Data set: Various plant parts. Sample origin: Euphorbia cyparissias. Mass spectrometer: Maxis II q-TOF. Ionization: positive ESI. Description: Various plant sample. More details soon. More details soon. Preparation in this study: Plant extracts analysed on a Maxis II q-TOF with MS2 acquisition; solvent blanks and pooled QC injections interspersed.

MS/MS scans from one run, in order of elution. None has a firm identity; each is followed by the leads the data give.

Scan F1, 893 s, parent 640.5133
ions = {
    219.1751: (9, "C15H23O+"),
    227.1273: (100, "C12H19O4+"),
    257.1908: (13, "C18H25O+"),
    267.1584: (27, "C15H23O4+"),
    275.1993: (54, "C18H27O2+"),
    311.2604: 6,
    313.2729: (78, "C19H37O3+"),
    314.2776: 8,
    349.2368: (71, "C21H33O4+"),
    350.2408: 11,
    483.3655: (9, "C28H51O6+"),
    587.4666: (67, "C37H63O5+ (2 H2O + NH3 lost)"),
    588.4711: 15,
    605.4762: (24, "C37H65O6+ (H2O + NH3 lost)")
}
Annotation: Ion formula probably C37H70NO7+.

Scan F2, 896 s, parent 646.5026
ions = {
    121.1019: (10, "C9H13+"),
    133.1018: (12, "C10H13+"),
    147.1162: (15, "C11H15+"),
    159.1163: (10, "C12H15+"),
    241.1944: (11, "C18H25+"),
    259.2047: (43, "C18H27O+"),
    261.2216: (14, "C18H29O+"),
    277.1798: (31, "C17H25O3+"),
    333.2413: (51, "C21H33O3+"),
    335.2574: (100, "C21H35O3+"),
    336.2605: 13,
    351.2160: (13, "C20H31O5+"),
    611.4634: (47, "C39H63O5+ (H2O + NH3 lost)"),
    612.4666: 11
}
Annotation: Ion formula probably C39H68NO6+.

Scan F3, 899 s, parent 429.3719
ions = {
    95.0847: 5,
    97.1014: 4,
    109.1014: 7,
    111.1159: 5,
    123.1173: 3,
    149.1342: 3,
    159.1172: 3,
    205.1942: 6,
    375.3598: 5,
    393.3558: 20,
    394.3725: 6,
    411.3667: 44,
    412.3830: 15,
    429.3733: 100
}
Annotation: C29H49O2+; most likely C29H48O2 as [M+H]+. No structure assigned.

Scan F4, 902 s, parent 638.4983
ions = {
    275.2001: (37, "C18H27O2+"),
    309.2424: (54, "C19H33O3+"),
    311.2580: (100, "C19H35O3+"),
    335.2592: (57, "C21H35O3+"),
    349.2375: (45, "C21H33O4+"),
    489.3549: 52,
    505.3881: (97, "C31H53O5+"),
    517.3906: 50,
    545.4206: (29, "C34H57O5+ (C3H11NO2 lost)"),
    569.4569: 40,
    585.4516: (51, "C37H61O5+ (2 H2O + NH3 lost)"),
    587.4686: 80,
    588.4702: 22,
    603.4598: (24, "C37H63O6+ (H2O + NH3 lost)")
}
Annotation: Ion formula probably C37H68NO7+.

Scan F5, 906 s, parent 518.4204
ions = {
    95.0852: (23, "C7H11+"),
    109.1008: (30, "C8H13+"),
    135.1164: (20, "C10H15+"),
    147.1169: (20, "C11H15+"),
    149.1320: (22, "C11H17+"),
    163.1484: (19, "C12H19+"),
    175.1485: (20, "C13H19+"),
    187.1485: (18, "C14H19+"),
    407.3674: (94, "C30H47+"),
    408.3695: 18,
    441.3723: (21, "C30H49O2+ (C2H7NO2 lost)"),
    467.3898: 60,
    483.3833: (100, "C32H51O3+ (H2O + NH3 lost)"),
    484.3858: 19
}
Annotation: C32H56NO4+; most likely C32H52O4 as [M+NH4]+. No structure assigned.

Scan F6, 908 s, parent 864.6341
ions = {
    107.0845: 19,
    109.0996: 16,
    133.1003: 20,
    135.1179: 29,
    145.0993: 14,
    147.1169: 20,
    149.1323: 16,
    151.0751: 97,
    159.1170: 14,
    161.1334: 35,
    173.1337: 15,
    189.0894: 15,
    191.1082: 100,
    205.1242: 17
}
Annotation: By mass alone: 173.1337 C13H17+, 161.1334 C12H17+, 159.1170 C12H15+, 149.1323 C11H17+, 147.1169 C11H15+, 135.1179 C10H15+.

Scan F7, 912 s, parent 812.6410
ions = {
    81.0701: (58, "C6H9+"),
    93.0699: (57, "C7H9+"),
    95.0855: (84, "C7H11+"),
    107.0855: (77, "C8H11+"),
    119.0861: (63, "C9H11+"),
    121.1011: (55, "C9H13+"),
    133.1009: (52, "C10H13+"),
    135.1172: (78, "C10H15+"),
    145.1019: (58, "C11H13+"),
    147.1167: (76, "C11H15+"),
    149.1332: (56, "C11H17+"),
    159.1173: (71, "C12H15+"),
    161.1316: (100, "C12H17+"),
    187.1489: (48, "C14H19+")
}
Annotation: Ion formula probably C50H86NO7+.

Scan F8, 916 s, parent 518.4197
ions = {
    109.1012: (27, "C8H13+"),
    123.1160: (16, "C9H15+"),
    135.1176: (23, "C10H15+"),
    147.1182: 16,
    161.1293: 18,
    177.0538: (26, "C10H9O3+"),
    189.1634: (17, "C14H21+"),
    191.1802: (27, "C14H23+"),
    203.1806: (19, "C15H23+"),
    289.2174: (17, "C19H29O2+"),
    407.3692: (34, "C30H47+"),
    441.3722: (100, "C30H49O2+ (C2H7NO2 lost)"),
    467.3887: 63,
    483.3853: (86, "C32H51O3+ (H2O + NH3 lost)")
}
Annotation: C32H56NO4+; most likely C32H52O4 as [M+NH4]+. No structure assigned.
